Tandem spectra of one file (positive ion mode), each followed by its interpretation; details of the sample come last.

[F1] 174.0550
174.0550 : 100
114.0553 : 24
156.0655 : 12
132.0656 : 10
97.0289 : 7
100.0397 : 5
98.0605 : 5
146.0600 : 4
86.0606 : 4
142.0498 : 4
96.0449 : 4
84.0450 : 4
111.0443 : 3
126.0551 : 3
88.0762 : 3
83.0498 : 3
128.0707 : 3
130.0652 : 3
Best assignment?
Likely formula C10H7NO2 ([M+H]+, ion C10H8NO2+). Retention time: 1.0 min.

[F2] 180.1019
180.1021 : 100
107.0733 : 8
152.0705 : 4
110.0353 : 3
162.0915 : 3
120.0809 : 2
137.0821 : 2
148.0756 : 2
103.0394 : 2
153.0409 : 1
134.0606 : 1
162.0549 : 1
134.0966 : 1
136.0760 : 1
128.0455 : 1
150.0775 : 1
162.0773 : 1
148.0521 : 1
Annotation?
Likely formula C10H13NO2 ([M+H]+, ion C10H14NO2+). Retention time: 1.0 min.
Peaks: 180.1021 = C10H14NO2+ (precursor) | 162.0915 = C10H12NO+ loss of H2O | 152.0705 = C8H10NO2+ loss of C2H4 | 148.0756 = C9H10NO+ loss of CH4O | 136.0760 = C8H10NO+ loss of C2H4O | 134.0966 = C9H12N+ loss of CH2O2 | 134.0606 = C8H8NO+ loss of C2H6O | 120.0809 = C8H10N+ loss of C2H4O2 | 107.0733 = C7H9N+•

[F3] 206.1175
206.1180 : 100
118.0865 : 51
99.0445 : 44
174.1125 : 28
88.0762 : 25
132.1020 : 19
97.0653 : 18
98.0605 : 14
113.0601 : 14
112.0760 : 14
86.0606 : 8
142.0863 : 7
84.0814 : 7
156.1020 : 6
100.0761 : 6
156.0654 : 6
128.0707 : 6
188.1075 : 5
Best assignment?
Ion formula probably C12H16NO2+. Retention time: 1.1 min.
Peaks: 206.1180 = C12H16NO2+ (precursor) | 188.1075 = C12H14NO+ loss of H2O | 156.1020 = C8H14NO2+ loss of C4H2 | 142.0863 = C7H12NO2+ loss of C5H4 | 128.0707 = C6H10NO2+ loss of C6H6 | 118.0865 = C5H12NO2+ loss of C7H4 | 113.0601 = C6H9O2+ loss of C6H7N | 112.0760 = C6H10NO+ loss of C6H6O | 100.0761 = C5H10NO+ | 99.0445 = C5H7O2+ | 98.0605 = C5H8NO+ | 97.0653 = C6H9O+ | 88.0762 = C4H10NO+ | 86.0606 = C4H8NO+ | 84.0814 = C5H10N+

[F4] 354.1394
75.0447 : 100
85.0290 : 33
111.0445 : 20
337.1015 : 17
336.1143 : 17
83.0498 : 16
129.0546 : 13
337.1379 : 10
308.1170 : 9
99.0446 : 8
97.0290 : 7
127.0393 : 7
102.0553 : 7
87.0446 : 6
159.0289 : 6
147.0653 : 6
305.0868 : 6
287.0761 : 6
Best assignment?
Likely formula C13H20O10 ([M+NH4]+, ion C13H24NO10+). Retention time: 1.2 min.
Peaks: 305.0868 = C12H17O9+ loss of CH7NO | 287.0761 = C12H15O8+ loss of CH9NO2 | 159.0289 = C6H7O5+ | 147.0653 = C6H11O4+ | 129.0546 = C6H9O3+ | 127.0393 = C6H7O3+ | 111.0445 = C6H7O2+ | 99.0446 = C5H7O2+ | 97.0290 = C5H5O2+ | 87.0446 = C4H7O2+ | 85.0290 = C4H5O2+ | 83.0498 = C5H7O+ | 75.0447 = C3H7O2+

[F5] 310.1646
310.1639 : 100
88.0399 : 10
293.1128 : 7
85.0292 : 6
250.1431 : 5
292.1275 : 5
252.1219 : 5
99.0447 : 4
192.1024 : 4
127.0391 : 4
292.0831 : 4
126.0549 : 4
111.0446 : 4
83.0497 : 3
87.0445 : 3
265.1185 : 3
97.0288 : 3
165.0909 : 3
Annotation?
Ion formula probably C16H24NO5+. Retention time: 1.2 min.
Peaks: 310.1639 = C16H24NO5+ (precursor) | 192.1024 = C11H14NO2+ | 165.0909 = C10H13O2+ | 127.0391 = C6H7O3+ | 126.0549 = C6H8NO2+ | 111.0446 = C6H7O2+ | 99.0447 = C5H7O2+ | 97.0288 = C5H5O2+ | 88.0399 = C3H6NO2+ | 87.0445 = C4H7O2+ | 85.0292 = C4H5O2+ | 83.0497 = C5H7O+

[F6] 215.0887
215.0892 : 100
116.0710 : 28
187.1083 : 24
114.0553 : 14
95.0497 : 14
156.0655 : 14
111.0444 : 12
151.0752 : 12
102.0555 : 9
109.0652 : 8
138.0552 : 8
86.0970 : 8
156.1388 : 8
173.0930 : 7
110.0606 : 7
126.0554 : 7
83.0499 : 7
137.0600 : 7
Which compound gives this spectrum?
By mass alone: 156.0655 C7H10NO3+, 138.0552 C7H8NO2+. Retention time: 1.2 min.

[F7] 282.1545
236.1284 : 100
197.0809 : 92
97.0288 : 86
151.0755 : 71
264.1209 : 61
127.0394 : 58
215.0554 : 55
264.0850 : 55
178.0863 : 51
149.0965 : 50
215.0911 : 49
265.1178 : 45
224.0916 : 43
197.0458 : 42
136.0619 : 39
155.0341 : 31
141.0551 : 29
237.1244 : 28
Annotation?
Ion formula probably C11H24NO7+. A better scan would help confirm this. Retention time: 1.2 min.
Peaks: 215.0911 = C10H15O5+ loss of CH9NO2 | 197.0809 = C10H13O4+ loss of CH11NO3 | 178.0863 = C10H12NO2+ | 155.0341 = C7H7O4+ | 151.0755 = C9H11O2+ | 149.0965 = C10H13O+ | 141.0551 = C7H9O3+ | 127.0394 = C6H7O3+ | 97.0288 = C5H5O2+

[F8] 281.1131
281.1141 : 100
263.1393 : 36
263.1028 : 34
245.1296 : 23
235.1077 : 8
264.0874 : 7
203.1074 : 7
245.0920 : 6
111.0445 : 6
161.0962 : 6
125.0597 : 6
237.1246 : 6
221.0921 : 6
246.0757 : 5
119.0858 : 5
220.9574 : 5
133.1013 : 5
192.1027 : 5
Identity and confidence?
Composition C13H17N2O5+; not identified further. A better scan would help confirm this. Retention time: 1.2 min.
Peaks: 281.1141 = C13H17N2O5+ (precursor) | 264.0874 = C13H14NO5+ loss of NH3 | 263.1028 = C13H15N2O4+ loss of H2O | 246.0757 = C13H12NO4+ loss of H2O + NH3 | 245.0920 = C13H13N2O3+ loss of 2 H2O | 237.1246 = C12H17N2O3+ loss of CO2 | 235.1077 = C12H15N2O3+ loss of CH2O2 | 221.0921 = C11H13N2O3+ loss of C2H4O2 | 192.1027 = C11H14NO2+ loss of C2H3NO3 | 161.0962 = C11H13O+ | 125.0597 = C7H9O2+ | 119.0858 = C9H11+ | 111.0445 = C6H7O2+

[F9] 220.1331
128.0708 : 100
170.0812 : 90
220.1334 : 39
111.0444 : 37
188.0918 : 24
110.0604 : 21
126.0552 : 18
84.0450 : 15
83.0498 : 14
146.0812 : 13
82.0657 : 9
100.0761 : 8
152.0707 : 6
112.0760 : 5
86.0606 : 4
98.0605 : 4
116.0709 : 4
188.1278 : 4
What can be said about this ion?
Likely formula C13H17NO2 ([M+H]+, ion C13H18NO2+). Retention time: 1.3 min.
Peaks: 220.1334 = C13H18NO2+ (precursor) | 152.0707 = C8H10NO2+ loss of C5H8 | 128.0708 = C6H10NO2+ loss of C7H8 | 126.0552 = C6H8NO2+ loss of C7H10 | 112.0760 = C6H10NO+ | 111.0444 = C6H7O2+ | 110.0604 = C6H8NO+ | 100.0761 = C5H10NO+ | 98.0605 = C5H8NO+ | 86.0606 = C4H8NO+ | 84.0450 = C4H6NO+ | 83.0498 = C5H7O+ | 82.0657 = C5H8N+

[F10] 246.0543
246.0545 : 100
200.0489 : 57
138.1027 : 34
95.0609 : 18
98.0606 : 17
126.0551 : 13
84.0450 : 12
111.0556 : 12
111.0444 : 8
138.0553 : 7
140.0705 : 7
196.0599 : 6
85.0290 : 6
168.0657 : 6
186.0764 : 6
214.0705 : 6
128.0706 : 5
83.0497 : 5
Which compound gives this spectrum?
Ion formula probably C8H12N3O4S+. A better scan would help confirm this. Retention time: 1.3 min.
Peaks: 246.0545 = C8H12N3O4S+ (precursor) | 200.0489 = C7H10N3O2S+ loss of CH2O2 | 186.0764 = C8H12NO4+ loss of N2S | 168.0657 = C8H10NO3+ loss of H2N2OS | 140.0705 = C7H10NO2+ | 138.1027 = C7H12N3+ | 138.0553 = C7H8NO2+ | 128.0706 = C6H10NO2+ | 126.0551 = C6H8NO2+ | 111.0556 = C5H7N2O+ | 111.0444 = C6H7O2+ | 98.0606 = C5H8NO+ | 95.0609 = C5H7N2+ | 85.0290 = C4H5O2+ | 84.0450 = C4H6NO+ | 83.0497 = C5H7O+

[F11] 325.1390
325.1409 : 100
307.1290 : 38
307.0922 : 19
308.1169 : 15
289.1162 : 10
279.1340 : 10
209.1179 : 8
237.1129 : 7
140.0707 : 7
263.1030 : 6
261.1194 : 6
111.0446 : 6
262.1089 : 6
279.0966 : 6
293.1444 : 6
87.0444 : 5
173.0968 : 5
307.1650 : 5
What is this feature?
Likely formula C15H20N2O6 ([M+H]+, ion C15H21N2O6+). Retention time: 1.3 min.
Peaks: 325.1409 = C15H21N2O6+ (precursor) | 307.1290 = C15H19N2O5+ loss of H2O | 279.1340 = C14H19N2O4+ loss of CH2O2 | 263.1030 = C13H15N2O4+ loss of C2H6O2 | 262.1089 = C14H16NO4+ loss of CH5NO2 | 237.1129 = C13H17O4+ loss of C2H4N2O2 | 209.1179 = C12H17O3+ | 173.0968 = C12H13O+ | 140.0707 = C7H10NO2+ | 111.0446 = C6H7O2+ | 87.0444 = C4H7O2+

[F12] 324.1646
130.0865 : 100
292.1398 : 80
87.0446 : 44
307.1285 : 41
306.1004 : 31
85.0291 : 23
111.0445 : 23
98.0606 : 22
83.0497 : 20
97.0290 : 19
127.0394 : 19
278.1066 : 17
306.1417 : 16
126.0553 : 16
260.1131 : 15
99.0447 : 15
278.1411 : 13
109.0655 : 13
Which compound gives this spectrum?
Ion formula probably C13H26NO8+. Retention time: 1.4 min.
Peaks: 292.1398 = C12H22NO7+ loss of CH4O | 260.1131 = C11H18NO6+ loss of C2H8O2 | 130.0865 = C6H12NO2+ | 127.0394 = C6H7O3+ | 126.0553 = C6H8NO2+ | 111.0445 = C6H7O2+ | 109.0655 = C7H9O+ | 99.0447 = C5H7O2+ | 98.0606 = C5H8NO+ | 97.0290 = C5H5O2+ | 87.0446 = C4H7O2+ | 85.0291 = C4H5O2+ | 83.0497 = C5H7O+

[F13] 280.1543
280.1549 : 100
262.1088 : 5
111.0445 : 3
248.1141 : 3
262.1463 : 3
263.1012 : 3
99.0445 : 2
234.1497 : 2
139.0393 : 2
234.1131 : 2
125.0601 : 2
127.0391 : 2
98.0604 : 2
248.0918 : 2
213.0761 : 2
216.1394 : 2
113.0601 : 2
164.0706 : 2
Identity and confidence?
Ion formula probably C15H22NO4+. Retention time: 1.4 min.
Peaks: 280.1549 = C15H22NO4+ (precursor) | 234.1497 = C14H20NO2+ loss of CH2O2 | 234.1131 = C13H16NO3+ loss of C2H6O | 216.1394 = C14H18NO+ loss of CH2O2 + H2O | 164.0706 = C9H10NO2+ | 139.0393 = C7H7O3+ | 127.0391 = C6H7O3+ | 125.0601 = C7H9O2+ | 113.0601 = C6H9O2+ | 111.0445 = C6H7O2+ | 99.0445 = C5H7O2+ | 98.0604 = C5H8NO+

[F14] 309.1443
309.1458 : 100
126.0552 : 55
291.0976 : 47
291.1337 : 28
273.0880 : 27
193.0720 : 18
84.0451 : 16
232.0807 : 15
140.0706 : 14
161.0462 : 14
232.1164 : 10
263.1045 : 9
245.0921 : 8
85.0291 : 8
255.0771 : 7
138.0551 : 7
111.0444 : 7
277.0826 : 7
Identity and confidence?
Composition C15H21N2O5+; not identified further. A better scan would help confirm this. Retention time: 1.4 min.

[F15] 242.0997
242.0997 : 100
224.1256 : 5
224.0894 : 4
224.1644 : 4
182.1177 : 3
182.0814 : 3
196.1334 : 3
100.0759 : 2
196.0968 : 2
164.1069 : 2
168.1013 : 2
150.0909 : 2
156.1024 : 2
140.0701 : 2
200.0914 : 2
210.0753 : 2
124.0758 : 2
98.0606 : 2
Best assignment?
Ion formula probably C9H17NNaO5+. This ion alone may not settle the call. Retention time: 1.4 min.
Peaks: 242.0997 = C9H17NNaO5+ (precursor) | 224.0894 = C9H15NNaO4+ loss of H2O | 200.0914 = C9H14NO4+ loss of H3NaO | 182.0814 = C9H12NO3+ loss of H5NaO2 | 168.1013 = C9H14NO2+ loss of H3NaO3 | 156.1024 = C8H14NO2+ loss of CH3NaO3 | 150.0909 = C9H12NO+ loss of H5NaO4 | 140.0701 = C7H10NO2+ | 124.0758 = C7H10NO+ | 100.0759 = C5H10NO+ | 98.0606 = C5H8NO+

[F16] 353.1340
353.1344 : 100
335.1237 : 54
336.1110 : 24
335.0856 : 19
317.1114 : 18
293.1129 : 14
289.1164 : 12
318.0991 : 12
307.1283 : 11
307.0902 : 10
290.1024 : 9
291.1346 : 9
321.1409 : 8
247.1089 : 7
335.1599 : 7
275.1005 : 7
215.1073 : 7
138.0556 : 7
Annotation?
Ion formula probably C16H21N2O7+. Retention time: 1.5 min.
Peaks: 353.1344 = C16H21N2O7+ (precursor) | 335.1237 = C16H19N2O6+ loss of H2O | 293.1129 = C14H17N2O5+ loss of C2H4O2 | 291.1346 = C15H19N2O4+ loss of CH2O3 | 290.1024 = C15H16NO5+ loss of CH5NO2 | 289.1164 = C12H19NO7+• | 275.1005 = C11H17NO7+• | 247.1089 = C13H15N2O3+ | 215.1073 = C14H15O2+ | 138.0556 = C7H8NO2+

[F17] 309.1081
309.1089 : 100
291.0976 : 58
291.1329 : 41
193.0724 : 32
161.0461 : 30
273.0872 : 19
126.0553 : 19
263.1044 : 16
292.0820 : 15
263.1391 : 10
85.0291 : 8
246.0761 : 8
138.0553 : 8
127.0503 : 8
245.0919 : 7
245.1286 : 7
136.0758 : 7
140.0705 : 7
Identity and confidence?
Likely formula C14H16N2O6 ([M+H]+, ion C14H17N2O6+). Retention time: 1.5 min.
Peaks: 309.1089 = C14H17N2O6+ (precursor) | 292.0820 = C14H14NO6+ loss of NH3 | 291.0976 = C14H15N2O5+ loss of H2O | 273.0872 = C14H13N2O4+ loss of 2 H2O | 246.0761 = C13H12NO4+ loss of CH5NO2 | 245.0919 = C13H13N2O3+ loss of CH2O2 + H2O | 140.0705 = C7H10NO2+ | 138.0553 = C7H8NO2+ | 136.0758 = C8H10NO+ | 127.0503 = C5H7N2O2+ | 126.0553 = C6H8NO2+ | 85.0291 = C4H5O2+
Candidates for C14H16N2O6 [M+H]+, with the chance of each: 0.10 Indicaxanthin, O=C([O-])C1=CC(=CC=[N+]2CCCC2C(=O)O)CC(C(=O)O)N1 | 0.90 none of these

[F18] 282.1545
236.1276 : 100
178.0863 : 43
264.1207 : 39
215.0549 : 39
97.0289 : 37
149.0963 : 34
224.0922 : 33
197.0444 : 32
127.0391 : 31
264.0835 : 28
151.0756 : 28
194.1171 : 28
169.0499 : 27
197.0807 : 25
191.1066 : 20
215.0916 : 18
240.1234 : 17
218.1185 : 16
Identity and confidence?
Ion formula probably C11H24NO7+. A better scan would help confirm this. Retention time: 1.6 min.

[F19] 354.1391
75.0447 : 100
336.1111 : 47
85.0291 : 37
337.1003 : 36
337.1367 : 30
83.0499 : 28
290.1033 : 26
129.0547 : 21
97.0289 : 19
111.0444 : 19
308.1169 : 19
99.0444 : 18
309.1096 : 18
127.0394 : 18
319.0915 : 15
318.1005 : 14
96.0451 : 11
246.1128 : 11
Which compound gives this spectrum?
Ion formula probably C13H24NO10+. Retention time: 1.6 min.
Peaks: 129.0547 = C6H9O3+ | 127.0394 = C6H7O3+ | 111.0444 = C6H7O2+ | 99.0444 = C5H7O2+ | 97.0289 = C5H5O2+ | 96.0451 = C5H6NO+ | 85.0291 = C4H5O2+ | 83.0499 = C5H7O+ | 75.0447 = C3H7O2+
Candidates for C13H20O10 [M+NH4]+, with the chance of each: 0.15 COC1OC(C)C(O)C(O)C1OC1OC(C(=O)O)=CC(O)C1O | 0.07 Hexenuronic acid, COC1COC(OC)C(OC2OC(C(=O)O)=CC(O)C2O)C1O | 0.78 none of these

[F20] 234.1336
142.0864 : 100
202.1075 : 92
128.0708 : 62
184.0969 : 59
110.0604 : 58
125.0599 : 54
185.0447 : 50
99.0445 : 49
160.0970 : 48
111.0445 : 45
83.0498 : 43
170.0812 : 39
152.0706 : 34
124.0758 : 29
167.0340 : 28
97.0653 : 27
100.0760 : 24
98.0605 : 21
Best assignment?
[M+H]+ of C10H19NO5; a weak lead is N-(4-hydroxy-2,5-dimethoxy-6-methyloxan-3-yl)acetamide, COC1OC(C)C(OC)C(O)C1NC(C)=O or something close to it. Class: Organooxygen compounds. Retention time: 1.7 min.
Peaks: 202.1075 = C9H16NO4+ loss of CH4O | 184.0969 = C9H14NO3+ loss of CH6O2 | 170.0812 = C8H12NO3+ loss of C2H8O2 | 160.0970 = C7H14NO3+ loss of C3H6O2 | 152.0706 = C8H10NO2+ loss of C2H10O3 | 142.0864 = C7H12NO2+ loss of C3H8O3 | 128.0708 = C6H10NO2+ | 125.0599 = C7H9O2+ | 124.0758 = C7H10NO+ | 111.0445 = C6H7O2+ | 110.0604 = C6H8NO+ | 100.0760 = C5H10NO+ | 99.0445 = C5H7O2+ | 98.0605 = C5H8NO+ | 97.0653 = C6H9O+ | 83.0498 = C5H7O+

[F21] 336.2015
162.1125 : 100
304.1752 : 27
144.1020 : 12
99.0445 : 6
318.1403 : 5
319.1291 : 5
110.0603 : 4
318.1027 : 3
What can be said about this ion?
Likely formula C15H29NO7 ([M+H]+, ion C15H30NO7+). Retention time: 1.8 min.
Peaks: 304.1752 = C14H26NO6+ loss of CH4O | 162.1125 = C7H16NO3+ | 144.1020 = C7H14NO2+ | 110.0603 = C6H8NO+ | 99.0445 = C5H7O2+

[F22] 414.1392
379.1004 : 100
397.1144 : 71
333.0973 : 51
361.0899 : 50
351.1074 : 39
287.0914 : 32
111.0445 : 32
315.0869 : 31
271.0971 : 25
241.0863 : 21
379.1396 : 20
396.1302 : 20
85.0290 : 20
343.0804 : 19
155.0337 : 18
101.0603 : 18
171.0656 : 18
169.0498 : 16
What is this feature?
Likely formula C18H20O10 ([M+NH4]+, ion C18H24NO10+). Retention time: 1.8 min.
Peaks: 397.1144 = C18H21O10+ loss of NH3 | 396.1302 = C18H22NO9+ loss of H2O | 351.1074 = C17H19O8+ loss of CH5NO2 | 333.0973 = C17H17O7+ loss of CH7NO3 | 315.0869 = C17H15O6+ loss of CH9NO4 | 287.0914 = C16H15O5+ | 271.0971 = C16H15O4+ | 241.0863 = C15H13O3+ | 171.0656 = C8H11O4+ | 169.0498 = C8H9O4+ | 155.0337 = C7H7O4+ | 111.0445 = C6H7O2+ | 101.0603 = C5H9O2+ | 85.0290 = C4H5O2+

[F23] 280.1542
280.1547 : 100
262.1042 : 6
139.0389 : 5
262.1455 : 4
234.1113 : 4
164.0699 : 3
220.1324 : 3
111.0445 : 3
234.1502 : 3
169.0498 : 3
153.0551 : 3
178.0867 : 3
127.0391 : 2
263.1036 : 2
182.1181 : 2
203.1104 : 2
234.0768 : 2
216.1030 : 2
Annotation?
Composition C15H22NO4+; not identified further. Retention time: 1.8 min.
Peaks: 280.1547 = C15H22NO4+ (precursor) | 234.1502 = C14H20NO2+ loss of CH2O2 | 216.1030 = C13H14NO2+ loss of C2H8O2 | 182.1181 = C10H16NO2+ loss of C5H6O2 | 178.0867 = C10H12NO2+ | 169.0498 = C8H9O4+ | 153.0551 = C8H9O3+ | 139.0389 = C7H7O3+ | 127.0391 = C6H7O3+ | 111.0445 = C6H7O2+

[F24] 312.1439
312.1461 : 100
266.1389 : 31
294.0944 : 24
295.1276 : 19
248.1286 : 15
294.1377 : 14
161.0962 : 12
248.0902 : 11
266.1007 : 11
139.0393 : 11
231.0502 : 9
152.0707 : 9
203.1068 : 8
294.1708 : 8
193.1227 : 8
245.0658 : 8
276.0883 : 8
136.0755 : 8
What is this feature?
[M+H]+ of C15H21NO6; a weak lead is Domoic acid, CC(=CC=CC(C)C(=O)O)C1CNC(C(=O)O)C1CC(=O)O or something close to it. Retention time: 1.9 min.
Peaks: 312.1461 = C15H22NO6+ (precursor) | 266.1389 = C14H20NO4+ loss of CH2O2 | 248.1286 = C14H18NO3+ loss of CH2O2 + H2O | 203.1068 = C13H15O2+ | 193.1227 = C12H17O2+ | 161.0962 = C11H13O+ | 152.0707 = C8H10NO2+ | 139.0393 = C7H7O3+ | 136.0755 = C8H10NO+
Candidates for C15H21NO6 [M+H]+, with the chance of each: 0.35 Domoic acid, CC(=CC=CC(C)C(=O)O)C1CNC(C(=O)O)C1CC(=O)O | 0.65 none of these

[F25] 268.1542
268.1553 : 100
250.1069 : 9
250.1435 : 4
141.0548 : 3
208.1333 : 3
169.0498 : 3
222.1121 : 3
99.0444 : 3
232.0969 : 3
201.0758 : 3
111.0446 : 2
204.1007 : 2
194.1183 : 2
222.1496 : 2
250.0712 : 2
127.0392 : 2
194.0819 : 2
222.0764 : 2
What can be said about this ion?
Neutral losses: H2O to 250.1435, CH2O2 to 222.1496, C2H6O to 222.1121, C2H4O2 to 208.1333. By mass alone: 169.0498 C8H9O4+, 141.0548 C7H9O3+, 127.0392 C6H7O3+, 111.0446 C6H7O2+, 99.0444 C5H7O2+. Retention time: 1.9 min.

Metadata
Source given for the study: environmental samples
Instrument: Q Exactive
Study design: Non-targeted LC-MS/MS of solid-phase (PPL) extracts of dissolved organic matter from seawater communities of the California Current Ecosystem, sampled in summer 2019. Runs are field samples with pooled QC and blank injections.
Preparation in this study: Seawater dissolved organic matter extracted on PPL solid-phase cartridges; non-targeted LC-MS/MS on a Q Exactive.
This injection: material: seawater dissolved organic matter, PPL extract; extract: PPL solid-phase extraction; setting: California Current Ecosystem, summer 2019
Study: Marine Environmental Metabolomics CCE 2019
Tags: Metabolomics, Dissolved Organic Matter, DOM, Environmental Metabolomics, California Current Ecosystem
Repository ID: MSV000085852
